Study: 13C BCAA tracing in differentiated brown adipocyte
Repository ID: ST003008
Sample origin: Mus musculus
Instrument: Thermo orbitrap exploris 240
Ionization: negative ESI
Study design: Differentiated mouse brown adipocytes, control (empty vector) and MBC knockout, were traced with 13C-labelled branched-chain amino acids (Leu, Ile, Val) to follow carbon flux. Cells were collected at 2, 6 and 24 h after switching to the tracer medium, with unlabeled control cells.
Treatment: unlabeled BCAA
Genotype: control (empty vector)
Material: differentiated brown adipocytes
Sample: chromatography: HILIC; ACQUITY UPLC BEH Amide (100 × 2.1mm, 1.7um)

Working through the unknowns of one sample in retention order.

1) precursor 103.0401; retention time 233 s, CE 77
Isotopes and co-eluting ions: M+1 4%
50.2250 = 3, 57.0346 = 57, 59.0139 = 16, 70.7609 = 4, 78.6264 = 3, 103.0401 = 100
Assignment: The ion is C4H7O3-.
Annotated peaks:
  103.0401 precursor
  59.0139 C2H3O2- (C2H4O lost)
  57.0346 C3H5O- (CH2O2 lost)

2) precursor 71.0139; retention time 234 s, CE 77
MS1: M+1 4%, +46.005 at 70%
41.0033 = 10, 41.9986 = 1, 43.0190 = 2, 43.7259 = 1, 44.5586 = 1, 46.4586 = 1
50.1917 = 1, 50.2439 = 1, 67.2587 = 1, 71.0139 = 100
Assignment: The ion is C3H3O2-. Possibly formed in the source.
Annotated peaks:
  71.0139 precursor
  43.0190 C2H3O- (CO lost)
  41.0033 C2HO- (CH2O lost)

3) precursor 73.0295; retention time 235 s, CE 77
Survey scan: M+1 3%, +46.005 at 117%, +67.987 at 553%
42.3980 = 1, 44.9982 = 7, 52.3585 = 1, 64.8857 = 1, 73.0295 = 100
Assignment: The ion is C3H5O2-. This scan alone may not settle the call.
Annotated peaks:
  73.0295 precursor
  44.9982 CHO2- (C2H4 lost)
Structure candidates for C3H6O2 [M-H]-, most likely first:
  0.28 propionate, CCC(=O)O
  0.72 something else

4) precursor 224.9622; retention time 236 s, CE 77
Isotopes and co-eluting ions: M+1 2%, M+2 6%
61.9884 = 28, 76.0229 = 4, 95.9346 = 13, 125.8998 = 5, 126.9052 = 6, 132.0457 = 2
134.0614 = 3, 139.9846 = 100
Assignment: Likely inorganic or metal-containing ion.

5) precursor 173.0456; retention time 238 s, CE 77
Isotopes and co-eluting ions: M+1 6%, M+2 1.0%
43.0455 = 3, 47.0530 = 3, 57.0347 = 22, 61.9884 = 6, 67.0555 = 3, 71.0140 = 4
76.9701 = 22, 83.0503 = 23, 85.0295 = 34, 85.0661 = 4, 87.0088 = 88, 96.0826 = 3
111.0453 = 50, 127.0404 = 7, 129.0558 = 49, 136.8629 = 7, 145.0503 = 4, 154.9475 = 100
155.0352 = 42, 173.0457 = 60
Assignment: Ion formula probably C7H9O5-. This spectrum alone may not be enough to confirm it.
Annotated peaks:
  173.0457 precursor
  155.0352 C7H7O4- (H2O lost)
  145.0503 C6H9O4- (CO lost)
  129.0558 C6H9O3- (CO2 lost)
  127.0404 C6H7O3- (CH2O2 lost)
  111.0453 C6H7O2- (CH2O3 lost)
  87.0088 C3H3O3- (C4H6O2 lost)
  85.0661 C5H9O- (C2O4 lost)
  85.0295 C4H5O2- (C3H4O3 lost)
  83.0503 C5H7O- (C2H2O4 lost)
  71.0140 C3H3O2-
  57.0347 C3H5O-

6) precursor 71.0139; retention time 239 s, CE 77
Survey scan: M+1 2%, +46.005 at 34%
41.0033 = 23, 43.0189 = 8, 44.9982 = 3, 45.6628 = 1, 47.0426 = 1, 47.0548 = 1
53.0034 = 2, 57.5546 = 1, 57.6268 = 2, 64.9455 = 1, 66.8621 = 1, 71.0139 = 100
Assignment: The ion is C3H3O2-. Possibly formed in the source.
Annotated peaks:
  71.0139 precursor
  53.0034 C3HO- (H2O lost)
  44.9982 CHO2- (C2H2 lost)
  43.0189 C2H3O- (CO lost)
  41.0033 C2HO- (CH2O lost)

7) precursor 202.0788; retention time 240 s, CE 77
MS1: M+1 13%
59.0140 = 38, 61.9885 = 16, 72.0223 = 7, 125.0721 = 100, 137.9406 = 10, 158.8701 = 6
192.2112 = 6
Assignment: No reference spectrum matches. No confident formula. Fragments with one fitting formula: 125.0721 C6H9N2O-.

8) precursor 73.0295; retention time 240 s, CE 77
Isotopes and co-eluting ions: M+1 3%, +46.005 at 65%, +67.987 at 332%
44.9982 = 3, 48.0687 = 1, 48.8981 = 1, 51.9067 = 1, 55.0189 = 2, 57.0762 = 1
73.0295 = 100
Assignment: C3H5O2-; most likely C3H6O2 as [M-H]-. No structure assigned.
Annotated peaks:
  73.0295 precursor
  55.0189 C3H3O- (H2O lost)
  44.9982 CHO2- (C2H4 lost)
Structure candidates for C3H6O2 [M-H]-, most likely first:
  0.26 propionate, CCC(=O)O
  0.11 Hydroxyacetone, CC(=O)CO
  0.06 Lactaldehyde, CC(O)C=O
  0.57 something else
